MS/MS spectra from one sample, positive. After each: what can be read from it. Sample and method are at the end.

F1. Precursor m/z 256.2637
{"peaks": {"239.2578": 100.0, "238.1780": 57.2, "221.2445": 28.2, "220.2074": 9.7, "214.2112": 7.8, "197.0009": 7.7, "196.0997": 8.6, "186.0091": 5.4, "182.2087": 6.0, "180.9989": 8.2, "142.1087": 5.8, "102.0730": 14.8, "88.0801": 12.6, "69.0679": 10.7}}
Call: Tentative composition C16H34NO+. Retention time: 2435 s.

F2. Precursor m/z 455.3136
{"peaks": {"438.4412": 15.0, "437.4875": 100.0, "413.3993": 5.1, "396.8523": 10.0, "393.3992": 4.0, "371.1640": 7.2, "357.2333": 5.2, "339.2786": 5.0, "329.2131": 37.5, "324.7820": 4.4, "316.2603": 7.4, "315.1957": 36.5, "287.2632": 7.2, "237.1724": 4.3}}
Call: Tentative composition C27H44NaO4+. A better scan would help confirm this. Retention time: 2438 s.

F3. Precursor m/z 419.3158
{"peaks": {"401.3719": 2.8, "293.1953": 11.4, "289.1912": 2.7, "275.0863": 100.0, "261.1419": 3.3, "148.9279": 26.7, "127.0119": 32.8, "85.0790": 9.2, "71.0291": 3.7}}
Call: The ion is C26H43O4+. A better scan would help confirm this. Some main peaks are unassigned, so the spectrum may be mixed. Retention time: 2441 s.

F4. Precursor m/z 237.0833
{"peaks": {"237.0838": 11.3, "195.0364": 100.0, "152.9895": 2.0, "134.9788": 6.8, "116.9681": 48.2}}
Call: Likely calcium adduct ion: CaC8H21O3S+. (p = 0.93). Retention time: 2441 s.

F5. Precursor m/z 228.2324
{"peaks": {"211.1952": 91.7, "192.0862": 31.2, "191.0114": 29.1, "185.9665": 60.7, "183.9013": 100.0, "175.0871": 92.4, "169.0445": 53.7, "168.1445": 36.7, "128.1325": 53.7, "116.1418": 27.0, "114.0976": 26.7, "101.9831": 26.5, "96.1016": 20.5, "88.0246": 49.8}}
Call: Tentative composition C14H30NO+. A better scan would help confirm this. Retention time: 2444 s.

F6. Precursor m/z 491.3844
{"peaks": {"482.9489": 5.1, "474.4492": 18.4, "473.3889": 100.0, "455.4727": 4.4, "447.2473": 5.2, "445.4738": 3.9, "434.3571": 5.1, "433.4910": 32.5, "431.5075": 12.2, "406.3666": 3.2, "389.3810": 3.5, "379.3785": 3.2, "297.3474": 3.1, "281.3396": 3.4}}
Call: Tentative composition C29H51N2O4+. A better scan would help confirm this. Retention time: 2445 s.

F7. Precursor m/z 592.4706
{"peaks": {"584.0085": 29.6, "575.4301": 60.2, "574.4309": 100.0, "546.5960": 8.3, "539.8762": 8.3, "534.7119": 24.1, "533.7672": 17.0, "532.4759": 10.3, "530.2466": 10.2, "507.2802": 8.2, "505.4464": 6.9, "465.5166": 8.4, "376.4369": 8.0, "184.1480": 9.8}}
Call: The ion is C32H67NO6P+. A better scan would help confirm this. Retention time: 2447 s.

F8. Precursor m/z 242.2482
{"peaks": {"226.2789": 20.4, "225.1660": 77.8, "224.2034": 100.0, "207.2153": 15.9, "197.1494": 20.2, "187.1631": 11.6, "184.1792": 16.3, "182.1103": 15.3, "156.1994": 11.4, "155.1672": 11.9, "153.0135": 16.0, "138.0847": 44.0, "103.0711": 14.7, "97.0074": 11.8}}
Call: Tentative composition C15H32NO+. A better scan would help confirm this. Some main peaks are unassigned, so the spectrum may be mixed. Retention time: 2449 s.

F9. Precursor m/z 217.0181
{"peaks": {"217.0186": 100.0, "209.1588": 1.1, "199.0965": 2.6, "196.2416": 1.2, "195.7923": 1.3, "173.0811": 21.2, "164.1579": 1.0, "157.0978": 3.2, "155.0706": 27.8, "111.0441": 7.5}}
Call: Small ions: 111.0441 C6H7O2+. No formula scored well. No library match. Retention time: 2453 s.

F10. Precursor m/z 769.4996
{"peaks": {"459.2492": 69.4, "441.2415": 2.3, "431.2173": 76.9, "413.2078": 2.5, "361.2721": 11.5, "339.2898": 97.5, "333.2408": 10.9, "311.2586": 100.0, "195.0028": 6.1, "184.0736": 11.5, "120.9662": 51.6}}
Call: Tentative composition C40H75NaO10P+. Class: Glycerophospholipids. (p = 0.69). Retention time: 2455 s.
Annotated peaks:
  459.2492 = C21H41NaO7P+
  431.2173 = C19H37NaO7P+
  361.2721 = C21H38NaO3+
  339.2898 = C21H39O3+
  333.2408 = C19H34NaO3+
  311.2586 = C19H35O3+
  195.0028 = C3H9NaO6P+
  184.0736 = C9H12O4+•

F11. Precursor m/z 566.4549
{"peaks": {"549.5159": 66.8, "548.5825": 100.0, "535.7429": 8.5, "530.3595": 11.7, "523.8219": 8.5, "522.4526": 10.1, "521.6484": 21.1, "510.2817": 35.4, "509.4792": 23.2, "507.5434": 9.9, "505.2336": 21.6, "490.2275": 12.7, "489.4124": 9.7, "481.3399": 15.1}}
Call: The ion is C30H65NO6P+. A better scan would help confirm this. Some main peaks are unassigned, so the spectrum may be mixed. Retention time: 2457 s.

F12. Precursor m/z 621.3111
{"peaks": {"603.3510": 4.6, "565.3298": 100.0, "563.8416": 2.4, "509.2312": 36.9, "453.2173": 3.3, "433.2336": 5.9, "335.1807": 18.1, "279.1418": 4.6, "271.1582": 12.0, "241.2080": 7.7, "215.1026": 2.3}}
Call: The ion is C33H51O7P2+. A better scan would help confirm this. Retention time: 2459 s.

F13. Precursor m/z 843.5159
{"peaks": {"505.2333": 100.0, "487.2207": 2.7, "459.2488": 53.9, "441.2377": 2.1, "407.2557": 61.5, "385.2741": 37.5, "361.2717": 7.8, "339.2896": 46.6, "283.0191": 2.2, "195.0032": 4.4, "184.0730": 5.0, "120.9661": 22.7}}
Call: Tentative composition C46H77NaO10P+. Retention time: 2459 s.
Annotated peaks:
  505.2333 = C25H39NaO7P+
  459.2488 = C21H41NaO7P+
  385.2741 = C25H37O3+
  361.2717 = C21H38NaO3+
  339.2896 = C21H39O3+
  195.0032 = C3H9NaO6P+

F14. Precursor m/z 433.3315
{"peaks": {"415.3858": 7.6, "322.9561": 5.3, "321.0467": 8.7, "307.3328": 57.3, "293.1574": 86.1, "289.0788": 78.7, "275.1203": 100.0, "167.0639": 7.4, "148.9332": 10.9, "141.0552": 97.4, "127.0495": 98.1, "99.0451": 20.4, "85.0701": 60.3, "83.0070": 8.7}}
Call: Tentative composition C27H45O4+. A better scan would help confirm this. Some main peaks are unassigned, so the spectrum may be mixed. Retention time: 2465 s.

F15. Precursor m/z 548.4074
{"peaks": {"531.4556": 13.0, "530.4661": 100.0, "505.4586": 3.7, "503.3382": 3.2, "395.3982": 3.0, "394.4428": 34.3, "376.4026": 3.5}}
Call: Tentative composition C29H59NO6P+. A better scan would help confirm this. Some main peaks are unassigned, so the spectrum may be mixed. Retention time: 2467 s.

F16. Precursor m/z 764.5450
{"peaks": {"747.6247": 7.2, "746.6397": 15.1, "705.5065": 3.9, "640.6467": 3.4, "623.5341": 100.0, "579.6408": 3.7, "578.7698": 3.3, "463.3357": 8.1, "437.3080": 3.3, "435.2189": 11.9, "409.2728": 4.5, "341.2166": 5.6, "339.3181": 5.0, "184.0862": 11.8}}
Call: Tentative composition C40H79NO10P+. A better scan would help confirm this. Retention time: 2471 s.

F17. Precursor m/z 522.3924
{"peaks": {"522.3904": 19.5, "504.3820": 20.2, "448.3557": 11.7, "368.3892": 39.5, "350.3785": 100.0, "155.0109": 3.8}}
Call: A weak lead: LPE O-22:1, C27H56NO6P, [M+H]+. (p = 0.91). Retention time: 2475 s.
Annotated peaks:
  522.3904 = C27H57NO6P+ precursor
  504.3820 = C27H55NO5P+ loss of H2O
  448.3557 = C24H51NO4P+ loss of C3H6O2
  368.3892 = C24H50NO+
  350.3785 = C24H48N+

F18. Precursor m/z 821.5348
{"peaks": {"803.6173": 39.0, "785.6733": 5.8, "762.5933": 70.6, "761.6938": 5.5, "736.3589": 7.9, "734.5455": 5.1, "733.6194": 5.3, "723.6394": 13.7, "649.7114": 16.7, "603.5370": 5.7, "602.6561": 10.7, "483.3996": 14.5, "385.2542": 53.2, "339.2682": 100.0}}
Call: Tentative composition C46H78O10P+. A better scan would help confirm this. Retention time: 2477 s.

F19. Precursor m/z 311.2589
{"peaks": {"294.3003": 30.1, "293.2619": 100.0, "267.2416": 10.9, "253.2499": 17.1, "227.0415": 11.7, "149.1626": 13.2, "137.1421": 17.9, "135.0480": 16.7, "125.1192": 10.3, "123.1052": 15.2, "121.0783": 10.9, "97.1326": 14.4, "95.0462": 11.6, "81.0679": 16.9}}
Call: Tentative composition C19H35O3+. A better scan would help confirm this. Some main peaks are unassigned, so the spectrum may be mixed. Retention time: 2479 s.

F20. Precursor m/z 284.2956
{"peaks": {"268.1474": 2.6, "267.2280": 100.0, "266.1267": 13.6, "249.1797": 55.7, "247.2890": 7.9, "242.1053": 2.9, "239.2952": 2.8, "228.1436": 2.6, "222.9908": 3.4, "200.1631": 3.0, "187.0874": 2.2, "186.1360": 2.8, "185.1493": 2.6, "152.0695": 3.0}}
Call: Tentative composition C18H38NO+. A better scan would help confirm this. Some main peaks are unassigned, so the spectrum may be mixed. Retention time: 2480 s.

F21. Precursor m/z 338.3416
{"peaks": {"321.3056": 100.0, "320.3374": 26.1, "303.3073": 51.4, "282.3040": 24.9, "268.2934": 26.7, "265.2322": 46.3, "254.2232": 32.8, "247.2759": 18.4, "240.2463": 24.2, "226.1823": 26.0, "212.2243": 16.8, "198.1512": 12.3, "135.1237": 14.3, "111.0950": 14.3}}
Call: Tentative composition C22H44NO+. A better scan would help confirm this. Retention time: 2483 s.

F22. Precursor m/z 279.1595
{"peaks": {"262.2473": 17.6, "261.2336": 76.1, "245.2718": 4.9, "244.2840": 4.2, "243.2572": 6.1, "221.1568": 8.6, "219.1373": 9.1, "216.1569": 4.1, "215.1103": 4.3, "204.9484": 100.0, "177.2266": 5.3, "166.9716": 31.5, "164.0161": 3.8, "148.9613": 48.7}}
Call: The ion is C16H23O4+. A better scan would help confirm this. Some main peaks are unassigned, so the spectrum may be mixed. Retention time: 2487 s.

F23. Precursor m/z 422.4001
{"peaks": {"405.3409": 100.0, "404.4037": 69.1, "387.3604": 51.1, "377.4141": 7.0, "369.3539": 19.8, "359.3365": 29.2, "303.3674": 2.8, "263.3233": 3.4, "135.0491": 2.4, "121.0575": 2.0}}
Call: Tentative composition C27H52NO2+. A better scan would help confirm this. Some main peaks are unassigned, so the spectrum may be mixed. Retention time: 2489 s.

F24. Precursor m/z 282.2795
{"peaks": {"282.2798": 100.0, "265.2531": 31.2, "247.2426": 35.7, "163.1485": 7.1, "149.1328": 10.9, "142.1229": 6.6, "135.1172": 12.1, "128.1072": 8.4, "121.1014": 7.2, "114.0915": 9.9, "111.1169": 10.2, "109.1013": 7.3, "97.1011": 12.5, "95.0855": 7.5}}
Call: A weak lead: FA 18:1 amide, C18H35NO, [M+H]+. (p = 0.61). Retention time: 2499 s.
Annotated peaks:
  282.2798 = C18H36NO+ precursor
  265.2531 = C18H33O+ loss of NH3
  247.2426 = C18H31+ loss of H2O + NH3
  149.1328 = C11H17+
  142.1229 = C8H16NO+
  135.1172 = C10H15+
  128.1072 = C7H14NO+
  121.1014 = C9H13+
  114.0915 = C6H12NO+
  111.1169 = C8H15+
  109.1013 = C8H13+
  97.1011 = C7H13+
  95.0855 = C7H11+

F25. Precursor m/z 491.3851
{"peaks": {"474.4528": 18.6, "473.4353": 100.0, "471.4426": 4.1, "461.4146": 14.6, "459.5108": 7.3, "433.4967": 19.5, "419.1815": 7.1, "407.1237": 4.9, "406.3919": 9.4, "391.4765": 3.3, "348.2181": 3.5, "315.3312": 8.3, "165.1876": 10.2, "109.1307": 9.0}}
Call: Tentative composition C29H51N2O4+. A better scan would help confirm this. Some main peaks are unassigned, so the spectrum may be mixed. Retention time: 2503 s.

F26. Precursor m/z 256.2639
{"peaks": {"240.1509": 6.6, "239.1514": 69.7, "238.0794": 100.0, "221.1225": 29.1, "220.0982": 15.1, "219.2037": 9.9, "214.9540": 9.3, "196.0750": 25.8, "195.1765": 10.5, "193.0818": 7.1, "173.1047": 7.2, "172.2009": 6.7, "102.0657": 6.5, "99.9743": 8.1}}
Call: Tentative composition C16H34NO+. A better scan would help confirm this. Retention time: 2506 s.

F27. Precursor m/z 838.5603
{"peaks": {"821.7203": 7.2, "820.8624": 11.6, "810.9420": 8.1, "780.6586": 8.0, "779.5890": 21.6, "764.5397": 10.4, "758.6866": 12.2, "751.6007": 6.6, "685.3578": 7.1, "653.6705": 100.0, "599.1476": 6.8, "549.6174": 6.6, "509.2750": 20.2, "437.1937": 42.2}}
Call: Tentative composition C46H81NO10P+. Some main peaks are unassigned, so the spectrum may be mixed. Retention time: 2508 s.

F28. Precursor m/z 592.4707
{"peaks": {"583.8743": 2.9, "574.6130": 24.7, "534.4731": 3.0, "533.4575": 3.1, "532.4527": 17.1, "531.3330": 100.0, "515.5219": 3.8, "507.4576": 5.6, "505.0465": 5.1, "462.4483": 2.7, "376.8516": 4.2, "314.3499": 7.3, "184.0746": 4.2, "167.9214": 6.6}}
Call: The ion is C32H67NO6P+. A better scan would help confirm this. Some main peaks are unassigned, so the spectrum may be mixed. Retention time: 2510 s.

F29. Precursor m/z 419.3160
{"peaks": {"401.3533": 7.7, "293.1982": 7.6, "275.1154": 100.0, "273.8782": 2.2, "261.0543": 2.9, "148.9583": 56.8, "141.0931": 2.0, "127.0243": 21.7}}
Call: The ion is C26H43O4+. A better scan would help confirm this. Some main peaks are unassigned, so the spectrum may be mixed. Retention time: 2511 s.

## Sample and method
Organism or sample type: Homo sapiens
MS platform: LTQ Orbitrap Velos
Sample metadata: method: lipidomics, positive mode; time: 12 hours; material: Calu-3 2B4 cells; treatment: mock infection
Title: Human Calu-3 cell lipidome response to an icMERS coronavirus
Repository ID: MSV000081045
